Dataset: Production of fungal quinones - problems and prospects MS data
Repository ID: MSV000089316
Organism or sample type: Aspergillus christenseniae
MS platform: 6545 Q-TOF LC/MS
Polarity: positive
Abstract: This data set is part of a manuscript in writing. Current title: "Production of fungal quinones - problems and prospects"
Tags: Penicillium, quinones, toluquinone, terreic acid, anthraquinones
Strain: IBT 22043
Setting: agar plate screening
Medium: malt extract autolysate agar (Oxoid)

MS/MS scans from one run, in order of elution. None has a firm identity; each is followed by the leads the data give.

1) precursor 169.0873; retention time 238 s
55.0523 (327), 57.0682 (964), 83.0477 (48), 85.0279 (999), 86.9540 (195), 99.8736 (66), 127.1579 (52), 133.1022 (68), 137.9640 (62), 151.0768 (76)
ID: Ion C9H13O3+, likely [M+H]+ of C9H12O3; structure open. Some main peaks are unassigned, so the spectrum may be mixed.

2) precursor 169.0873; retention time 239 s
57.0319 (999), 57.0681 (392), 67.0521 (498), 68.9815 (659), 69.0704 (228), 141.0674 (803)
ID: The ion is C9H13O3+. A better scan would help confirm this. Some main peaks are unassigned, so the spectrum may be mixed.

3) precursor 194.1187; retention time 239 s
69.0699 (689, C5H9+ (loss of C6H7NO2)), 69.1025 (31), 82.0629 (155), 108.0452 (133), 113.0584 (230, C6H9O2+ (loss of C5H7N)), 138.0543 (227, C7H8NO2+ (loss of C4H8)), 138.9557 (72), 144.0413 (220), 177.0771 (168), 194.1176 (999, precursor)
ID: Ion C11H16NO2+, likely [M+H]+ of C11H15NO2; structure open. Confidence 0.80.
Ranked candidates for C11H15NO2 [M+H]+: 2-methyl-1-(3-methylbut-2-enyl)pyrrole-3-carboxylic acid, CC(C)=CCn1ccc(C(=O)O)c1C, p=0.07 | 3-methyl-1-(3-methylbut-2-enyl)pyrrole-2-carboxylic acid, CC(C)=CCn1ccc(C)c1C(=O)O, p=0.03 | none of these, p=0.90
